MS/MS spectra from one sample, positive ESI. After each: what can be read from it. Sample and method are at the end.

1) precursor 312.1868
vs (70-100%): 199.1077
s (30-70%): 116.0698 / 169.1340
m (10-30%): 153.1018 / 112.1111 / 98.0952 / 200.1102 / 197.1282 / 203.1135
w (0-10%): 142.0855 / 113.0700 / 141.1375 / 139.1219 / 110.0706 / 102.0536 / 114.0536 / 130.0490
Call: Fragments with one fitting formula: 141.1375 C8H17N2+, 116.0698 C5H10NO2+, 112.1111 C7H14N+, 98.0952 C6H12N+. Observed at 149 s.

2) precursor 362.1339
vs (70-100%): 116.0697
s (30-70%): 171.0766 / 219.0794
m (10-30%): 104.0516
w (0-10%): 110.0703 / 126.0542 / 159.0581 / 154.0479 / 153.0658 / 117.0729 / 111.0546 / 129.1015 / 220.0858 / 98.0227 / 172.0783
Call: Tentatively Asp-Met-Pro, CSCCC(NC(=O)C(N)CC(=O)O)C(=O)N1CCCC1C(=O)O or a related isomer (C14H23N3O6S, [M+H]+). (p = 0.52). Observed at 150 s.
Chance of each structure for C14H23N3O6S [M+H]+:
- Asp-Met-Pro, CSCCC(NC(=O)C(N)CC(=O)O)C(=O)N1CCCC1C(=O)O: 0.41
- Met-Asp-Pro, CSCCC(N)C(=O)NC(CC(=O)O)C(=O)N1CCCC1C(=O)O: 0.04
- something else: 0.55
Peak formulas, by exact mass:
- 104.0516: C4H10NS+
- 110.0703: C5H8N3+
- 111.0546: C5H7N2O+
- 116.0697: C5H10NO2+
- 126.0542: C6H8NO2+
- 129.1015: C6H13N2O+
- 153.0658: C7H9N2O2+
- 154.0479: C7H8NO3+
- 159.0581: C6H11N2OS+
- 171.0766: C7H11N2O3+ loss of C7H13NO3S
- 219.0794: C8H15N2O3S+ loss of C6H9NO3

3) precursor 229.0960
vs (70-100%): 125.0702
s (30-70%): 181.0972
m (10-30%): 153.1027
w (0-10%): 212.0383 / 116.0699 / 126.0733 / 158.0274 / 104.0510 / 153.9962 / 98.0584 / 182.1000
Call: Tentatively cyclo(methionylpropyl), CSCCC1NC(=O)C2CCCN2C1=O or a related isomer (C10H16N2O2S, [M+H]+). (p = 0.55). Observed at 165 s.
Chance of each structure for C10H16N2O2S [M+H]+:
- cyclo(methionylpropyl), CSCCC1NC(=O)C2CCCN2C1=O: 0.55
- something else: 0.45
Peak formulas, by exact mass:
- 98.0584: C5H8NO+ loss of C5H9NOS
- 104.0510: C4H10NS+ loss of C6H7NO2
- 116.0699: C5H10NO2+ loss of C5H7NS
- 125.0702: C6H9N2O+ loss of C4H8OS
- 153.1027: C8H13N2O+ loss of C2H4OS
- 158.0274: C6H8NO2S+ loss of C4H9N
- 181.0972: C9H13N2O2+ loss of CH4S

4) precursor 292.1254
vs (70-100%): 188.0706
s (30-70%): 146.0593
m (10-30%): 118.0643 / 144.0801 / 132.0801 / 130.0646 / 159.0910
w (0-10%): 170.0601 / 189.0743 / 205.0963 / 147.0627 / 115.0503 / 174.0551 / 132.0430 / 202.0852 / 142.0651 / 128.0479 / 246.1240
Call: Tentatively NC(CO)C(=O)NC(Cc1c[nH]c2ccccc12)C(=O)O or a related isomer (C14H17N3O4, [M+H]+). (p = 0.66). Observed at 184 s.
Chance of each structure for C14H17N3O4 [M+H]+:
- NC(CO)C(=O)NC(Cc1c[nH]c2ccccc12)C(=O)O: 0.66
- something else: 0.34
Peak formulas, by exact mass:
- 115.0503: C4H7N2O2+ loss of C10H11NO2
- 118.0643: C8H8N+ loss of C6H10N2O4
- 130.0646: C9H8N+ loss of C5H10N2O4
- 132.0430: C8H6NO+ loss of C6H12N2O3
- 132.0801: C9H10N+ loss of C5H8N2O4
- 144.0801: C10H10N+ loss of C4H8N2O4
- 146.0593: C9H8NO+ loss of C5H10N2O3
- 159.0910: C10H11N2+ loss of C4H7NO4
- 170.0601: C11H8NO+ loss of C3H10N2O3
- 174.0551: C10H8NO2+ loss of C4H10N2O2
- 188.0706: C11H10NO2+ loss of C3H8N2O2
- 205.0963: C11H13N2O2+ loss of C3H5NO2

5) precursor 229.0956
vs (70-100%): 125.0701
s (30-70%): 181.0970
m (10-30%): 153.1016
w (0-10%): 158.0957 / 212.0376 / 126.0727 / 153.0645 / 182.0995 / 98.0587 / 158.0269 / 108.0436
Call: Tentatively cyclo(methionylpropyl), CSCCC1NC(=O)C2CCCN2C1=O or a related isomer (C10H16N2O2S, [M+H]+). (p = 0.56). Observed at 195 s.
Chance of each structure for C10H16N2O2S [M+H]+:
- cyclo(methionylpropyl), CSCCC1NC(=O)C2CCCN2C1=O: 0.56
- something else: 0.44
Peak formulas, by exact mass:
- 98.0587: C5H8NO+ loss of C5H9NOS
- 125.0701: C6H9N2O+ loss of C4H8OS
- 153.0645: C7H9N2O2+ loss of C3H8S
- 153.1016: C8H13N2O+ loss of C2H4OS
- 158.0269: C6H8NO2S+ loss of C4H9N
- 181.0970: C9H13N2O2+ loss of CH4S

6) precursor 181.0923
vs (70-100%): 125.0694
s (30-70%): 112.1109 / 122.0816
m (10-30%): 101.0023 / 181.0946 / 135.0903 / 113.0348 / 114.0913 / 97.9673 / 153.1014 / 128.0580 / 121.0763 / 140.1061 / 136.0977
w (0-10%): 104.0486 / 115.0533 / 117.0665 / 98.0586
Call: Fragments with one fitting formula: 112.1109 C7H14N+. Observed at 199 s.

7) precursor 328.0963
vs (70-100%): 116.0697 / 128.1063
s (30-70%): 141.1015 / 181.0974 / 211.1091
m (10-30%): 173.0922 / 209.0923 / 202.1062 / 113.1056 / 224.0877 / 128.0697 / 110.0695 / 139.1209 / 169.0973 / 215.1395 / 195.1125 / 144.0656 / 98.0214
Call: Ion formula probably C12H19NNaO8+. This ion alone may not settle the call. (p = 0.56). Observed at 200 s.
Peak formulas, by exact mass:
- 116.0697: C5H10NO2+
- 128.0697: C6H10NO2+
- 128.1063: C7H14NO+ loss of C5H5NaO7
- 144.0656: C6H10NO3+ loss of C6H9NaO5
- 173.0922: C10H14NaO+ loss of C2H5NO7
- 224.0877: C9H15NNaO4+ loss of C3H4O4

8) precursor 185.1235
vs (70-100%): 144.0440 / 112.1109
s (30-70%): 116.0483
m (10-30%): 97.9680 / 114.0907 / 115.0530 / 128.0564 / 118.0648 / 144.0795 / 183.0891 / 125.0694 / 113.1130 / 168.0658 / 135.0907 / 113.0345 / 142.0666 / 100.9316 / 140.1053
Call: Fragments with one fitting formula: 112.1109 C7H14N+. Observed at 201 s.

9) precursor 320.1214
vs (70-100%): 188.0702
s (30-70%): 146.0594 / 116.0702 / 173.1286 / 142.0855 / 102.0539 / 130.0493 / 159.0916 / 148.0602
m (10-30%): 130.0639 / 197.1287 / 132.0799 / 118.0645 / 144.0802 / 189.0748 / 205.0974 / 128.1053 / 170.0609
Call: Ion formula probably C15H18N3O5+. (p = 0.56). Observed at 202 s.
Peak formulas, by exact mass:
- 102.0539: C4H8NO2+
- 116.0702: C5H10NO2+
- 118.0645: C8H8N+
- 128.1053: C7H14NO+ loss of C8H4N2O4
- 130.0493: C5H8NO3+ loss of C10H10N2O2
- 130.0639: C9H8N+ loss of C6H10N2O5
- 132.0799: C9H10N+ loss of C6H8N2O5
- 142.0855: C7H12NO2+ loss of C8H6N2O3
- 144.0802: C10H10N+ loss of C5H8N2O5
- 146.0594: C9H8NO+ loss of C6H10N2O4
- 148.0602: C5H10NO4+ loss of C10H8N2O
- 159.0916: C10H11N2+ loss of C5H7NO5
- 170.0609: C11H8NO+ loss of C4H10N2O4
- 188.0702: C11H10NO2+ loss of C4H8N2O3
- 205.0974: C11H13N2O2+ loss of C4H5NO3

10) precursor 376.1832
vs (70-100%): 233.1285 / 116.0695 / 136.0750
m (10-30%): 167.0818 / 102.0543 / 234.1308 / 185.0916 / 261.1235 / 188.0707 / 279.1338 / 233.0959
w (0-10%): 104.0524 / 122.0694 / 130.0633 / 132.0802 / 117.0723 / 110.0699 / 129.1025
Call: Tentatively Pro-Tyr-Pro, O=C(NC(Cc1ccc(O)cc1)C(=O)N1CCCC1C(=O)O)C1CCCN1 or a related isomer (C19H25N3O5, [M+H]+). (p = 0.59). Observed at 203 s.
Chance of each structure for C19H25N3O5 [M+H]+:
- Pro-Tyr-Pro, O=C(NC(Cc1ccc(O)cc1)C(=O)N1CCCC1C(=O)O)C1CCCN1: 0.59
- Tyr-Pro-Pro, NC(Cc1ccc(O)cc1)C(=O)N1CCCC1C(=O)N1CCCC1C(=O)O: 0.08
- something else: 0.33
Peak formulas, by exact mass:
- 102.0543: C4H8NO2+
- 110.0699: C5H8N3+
- 116.0695: C5H10NO2+
- 122.0694: C6H8N3+
- 129.1025: C6H13N2O+
- 130.0633: C9H8N+
- 132.0802: C9H10N+
- 136.0750: C8H10NO+
- 167.0818: C8H11N2O2+
- 185.0916: C8H13N2O3+ loss of C11H13NO2
- 188.0707: C11H10NO2+ loss of C8H16N2O3
- 233.0959: C17H13O+ loss of C2H13N3O4
- 261.1235: C14H17N2O3+ loss of C5H9NO2
- 279.1338: C14H19N2O4+ loss of C5H7NO

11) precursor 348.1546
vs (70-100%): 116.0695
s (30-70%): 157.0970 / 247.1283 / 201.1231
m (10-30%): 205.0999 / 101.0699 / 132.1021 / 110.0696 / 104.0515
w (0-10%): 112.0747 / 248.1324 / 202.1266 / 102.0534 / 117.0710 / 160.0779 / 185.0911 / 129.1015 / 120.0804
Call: Ion C14H26N3O5S+, likely [M+H]+ of C14H25N3O5S; structure open. (p = 0.78). Observed at 204 s.
Chance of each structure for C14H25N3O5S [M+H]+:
- Thr-Met-Pro, CSCCC(NC(=O)C(N)C(C)O)C(=O)N1CCCC1C(=O)O: 0.24
- something else: 0.76
Peak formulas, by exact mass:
- 101.0699: C4H9N2O+
- 102.0534: C4H8NO2+
- 104.0515: C4H10NS+
- 110.0696: C5H8N3+
- 112.0747: C6H10NO+
- 116.0695: C5H10NO2+
- 129.1015: C6H13N2O+
- 132.1021: C6H14NO2+
- 157.0970: C7H13N2O2+ loss of C7H13NO3S
- 160.0779: C7H14NOS+ loss of C7H12N2O4
- 185.0911: C8H13N2O3+ loss of C6H13NO2S
- 201.1231: C9H17N2O3+ loss of C5H9NO2S
- 205.0999: C8H17N2O2S+ loss of C6H9NO3
- 247.1283: C10H19N2O5+ loss of C4H7NS

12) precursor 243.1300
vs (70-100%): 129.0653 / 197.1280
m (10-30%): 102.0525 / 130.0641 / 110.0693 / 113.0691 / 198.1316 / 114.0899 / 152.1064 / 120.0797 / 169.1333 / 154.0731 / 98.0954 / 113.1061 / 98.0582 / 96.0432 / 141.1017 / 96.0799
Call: Ion formula probably C11H19N2O4+. A better scan would help confirm this. (p = 0.82). Observed at 205 s.
Chance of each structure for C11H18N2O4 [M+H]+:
- Pyroglutamylleucine, CC(C)CC(NC(=O)C1CCC(=O)N1)C(=O)O: 0.08
- CC(C)CC1NC(=O)C(CCC(=O)O)NC1=O: 0.04
- something else: 0.88
Peak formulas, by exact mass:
- 96.0432: C5H6NO+ loss of C6H13NO3
- 96.0799: C6H10N+ loss of C5H9NO4
- 98.0582: C5H8NO+ loss of C6H11NO3
- 98.0954: C6H12N+ loss of C5H7NO4
- 102.0525: C4H8NO2+ loss of C7H11NO2
- 113.0691: C5H9N2O+ loss of C6H10O3
- 113.1061: C6H13N2+ loss of C5H6O4
- 114.0899: C6H12NO+ loss of C5H7NO3
- 129.0653: C5H9N2O2+ loss of C6H10O2
- 130.0641: C9H8N+ loss of C2H11NO4
- 141.1017: C7H13N2O+ loss of C4H6O3
- 152.1064: C9H14NO+ loss of C2H5NO3
- 169.1333: C9H17N2O+ loss of C2H2O3
- 197.1280: C10H17N2O2+ loss of CH2O2

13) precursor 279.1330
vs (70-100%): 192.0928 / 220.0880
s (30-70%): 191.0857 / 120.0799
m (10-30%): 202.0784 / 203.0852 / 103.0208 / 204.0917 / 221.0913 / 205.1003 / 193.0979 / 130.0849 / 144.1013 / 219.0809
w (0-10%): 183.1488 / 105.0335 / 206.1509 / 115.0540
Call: Not annotated. Observed at 206 s.

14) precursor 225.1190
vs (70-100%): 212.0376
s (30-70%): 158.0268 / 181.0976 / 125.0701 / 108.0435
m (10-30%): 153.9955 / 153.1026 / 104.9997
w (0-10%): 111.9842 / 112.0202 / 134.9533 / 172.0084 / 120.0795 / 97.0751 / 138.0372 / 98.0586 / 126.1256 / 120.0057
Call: Ion formula C11H17N2O3+; adduct and structure open. A better scan would help confirm this. Some main peaks are unassigned, so the spectrum may be mixed. Observed at 206 s.

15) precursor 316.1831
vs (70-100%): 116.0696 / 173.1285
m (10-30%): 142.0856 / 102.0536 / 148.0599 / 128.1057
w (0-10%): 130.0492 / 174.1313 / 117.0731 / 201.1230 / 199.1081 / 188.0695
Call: Ion C14H26N3O5+, likely [M+H]+ of C14H25N3O5; structure open. (p = 1.00). Observed at 207 s.
Chance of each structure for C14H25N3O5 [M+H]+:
- Thr-Val-Pro, CC(C)C(NC(=O)C(N)C(C)O)C(=O)N1CCCC1C(=O)O: 0.13
- Ser-Ile-Pro, CCC(C)C(NC(=O)C(N)CO)C(=O)N1CCCC1C(=O)O: 0.08
- Ser-Leu-Pro, CC(C)CC(NC(=O)C(N)CO)C(=O)N1CCCC1C(=O)O: 0.04
- something else: 0.75
Peak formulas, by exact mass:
- 102.0536: C4H8NO2+
- 116.0696: C5H10NO2+
- 128.1057: C7H14NO+ loss of C7H12N2O4
- 130.0492: C5H8NO3+ loss of C9H18N2O2
- 142.0856: C7H12NO2+ loss of C7H14N2O3
- 148.0599: C5H10NO4+ loss of C9H16N2O
- 173.1285: C8H17N2O2+ loss of C6H9NO3
- 199.1081: C9H15N2O3+ loss of C5H11NO2
- 201.1230: C9H17N2O3+ loss of C5H9NO2

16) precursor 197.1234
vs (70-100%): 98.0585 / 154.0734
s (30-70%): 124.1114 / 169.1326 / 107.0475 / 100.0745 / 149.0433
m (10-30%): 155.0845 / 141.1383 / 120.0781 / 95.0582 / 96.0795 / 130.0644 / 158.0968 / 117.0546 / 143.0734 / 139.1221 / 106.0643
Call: Fragments with one fitting formula: 141.1383 C8H17N2+. Observed at 208 s.

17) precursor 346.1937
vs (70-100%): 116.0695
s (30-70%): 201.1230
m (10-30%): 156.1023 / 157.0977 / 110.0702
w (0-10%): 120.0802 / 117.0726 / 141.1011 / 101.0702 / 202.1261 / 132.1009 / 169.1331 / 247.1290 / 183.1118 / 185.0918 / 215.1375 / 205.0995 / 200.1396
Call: Formula candidates: C15H28N3O6+ (88% of fragment height). Fragments with one fitting formula: 116.0695 C5H10NO2+, 101.0702 C4H9N2O+. Observed at 208 s.

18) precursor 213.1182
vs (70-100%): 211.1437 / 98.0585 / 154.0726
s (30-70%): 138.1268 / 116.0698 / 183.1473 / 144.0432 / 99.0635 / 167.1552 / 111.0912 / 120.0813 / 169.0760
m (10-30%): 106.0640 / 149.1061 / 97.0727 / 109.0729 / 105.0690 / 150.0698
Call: Fragments with one fitting formula: 116.0698 C5H10NO2+. Observed at 209 s.

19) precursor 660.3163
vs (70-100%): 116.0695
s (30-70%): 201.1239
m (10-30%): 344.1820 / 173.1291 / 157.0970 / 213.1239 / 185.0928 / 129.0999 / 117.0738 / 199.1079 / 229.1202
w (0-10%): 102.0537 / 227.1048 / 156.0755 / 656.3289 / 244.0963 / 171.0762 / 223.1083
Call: Ion C27H46N7O12+, likely [M+H]+ of C27H45N7O12; structure open. A better scan would help confirm this. (p = 0.71). Observed at 214 s.
Peak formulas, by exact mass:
- 102.0537: C4H8NO2+
- 116.0695: C5H10NO2+
- 156.0755: C6H10N3O2+
- 157.0970: C7H13N2O2+
- 171.0762: C7H11N2O3+
- 173.1291: C8H17N2O2+
- 199.1079: C9H15N2O3+

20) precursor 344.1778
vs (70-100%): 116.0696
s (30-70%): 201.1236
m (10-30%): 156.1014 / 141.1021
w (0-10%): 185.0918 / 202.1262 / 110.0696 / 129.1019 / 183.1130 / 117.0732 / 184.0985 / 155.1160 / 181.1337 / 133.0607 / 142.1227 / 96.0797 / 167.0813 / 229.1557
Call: Ion C15H26N3O6+, likely [M+H]+ of C15H25N3O6; structure open. (p = 0.84). Observed at 215 s.
Chance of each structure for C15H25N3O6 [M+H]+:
- Asp-Ile-Pro, CCC(C)C(NC(=O)C(N)CC(=O)O)C(=O)N1CCCC1C(=O)O: 0.28
- Asp-Leu-Pro, CC(C)CC(NC(=O)C(N)CC(=O)O)C(=O)N1CCCC1C(=O)O: 0.05
- something else: 0.67
Peak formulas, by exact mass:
- 110.0696: C5H8N3+
- 116.0696: C5H10NO2+
- 129.1019: C6H13N2O+
- 141.1021: C7H13N2O+
- 155.1160: C8H15N2O+ loss of C7H11NO5
- 156.1014: C8H14NO2+ loss of C7H12N2O4
- 183.1130: C9H15N2O2+ loss of C6H11NO4
- 185.0918: C8H13N2O3+ loss of C7H13NO3
- 201.1236: C9H17N2O3+ loss of C6H9NO3

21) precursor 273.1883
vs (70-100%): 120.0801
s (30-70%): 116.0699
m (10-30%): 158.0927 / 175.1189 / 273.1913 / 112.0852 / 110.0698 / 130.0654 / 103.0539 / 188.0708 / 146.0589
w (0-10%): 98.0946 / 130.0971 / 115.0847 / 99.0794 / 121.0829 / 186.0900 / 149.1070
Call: Formula candidates: C12H25N4O3+ (92% of fragment height). Fragments with one fitting formula: 116.0699 C5H10NO2+, 115.0847 C5H11N2O+, 98.0946 C6H12N+. Observed at 219 s.

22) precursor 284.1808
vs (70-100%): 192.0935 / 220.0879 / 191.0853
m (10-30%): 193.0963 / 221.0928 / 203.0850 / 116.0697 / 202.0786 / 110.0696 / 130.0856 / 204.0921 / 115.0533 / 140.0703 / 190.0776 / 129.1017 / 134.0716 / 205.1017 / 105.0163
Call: Fragments with one fitting formula: 116.0697 C5H10NO2+, 105.0163 C3H5O4+. Observed at 220 s.

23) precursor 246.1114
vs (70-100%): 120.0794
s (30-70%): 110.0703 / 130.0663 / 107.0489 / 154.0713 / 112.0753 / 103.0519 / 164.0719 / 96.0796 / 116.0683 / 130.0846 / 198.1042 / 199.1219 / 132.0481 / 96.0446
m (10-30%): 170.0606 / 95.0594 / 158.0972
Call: Ion formula probably C14H16NO3+. (p = 0.57). Observed at 222 s.
Peak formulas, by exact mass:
- 96.0446: C5H6NO+ loss of C9H10O2
- 96.0796: C6H10N+ loss of C8H6O3
- 103.0519: C8H7+ loss of C6H9NO3
- 107.0489: C7H7O+ loss of C7H9NO2
- 112.0753: C6H10NO+ loss of C8H6O2
- 116.0683: C5H10NO2+ loss of C9H6O
- 130.0663: C9H8N+ loss of C5H8O3
- 130.0846: C6H12NO2+ loss of C8H4O
- 158.0972: C11H12N+ loss of C3H4O3
- 170.0606: C11H8NO+ loss of C3H8O2

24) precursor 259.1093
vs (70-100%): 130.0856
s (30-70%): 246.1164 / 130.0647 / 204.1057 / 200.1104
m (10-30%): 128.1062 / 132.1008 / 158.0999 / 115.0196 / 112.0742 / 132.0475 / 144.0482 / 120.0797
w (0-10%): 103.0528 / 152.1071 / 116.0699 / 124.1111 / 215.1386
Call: Ion formula probably C14H15N2O3+. A better scan would help confirm this. Observed at 224 s.

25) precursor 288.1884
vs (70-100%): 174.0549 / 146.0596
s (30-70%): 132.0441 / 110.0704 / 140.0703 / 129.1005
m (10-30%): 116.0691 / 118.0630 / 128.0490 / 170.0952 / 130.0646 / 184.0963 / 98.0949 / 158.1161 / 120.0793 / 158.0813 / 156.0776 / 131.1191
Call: Fragments with one fitting formula: 116.0691 C5H10NO2+, 98.0949 C6H12N+. Observed at 228 s.

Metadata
Source: Photorhabdus or Xenorhabdus
Instrument: impact
Preparation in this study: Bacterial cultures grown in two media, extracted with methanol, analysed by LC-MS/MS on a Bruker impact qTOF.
Method: Bruker impact qTOF LC-MS/MS
Material: bacterial culture extract
Extract: methanol
Project: PhotoXeno Thai screen
Repository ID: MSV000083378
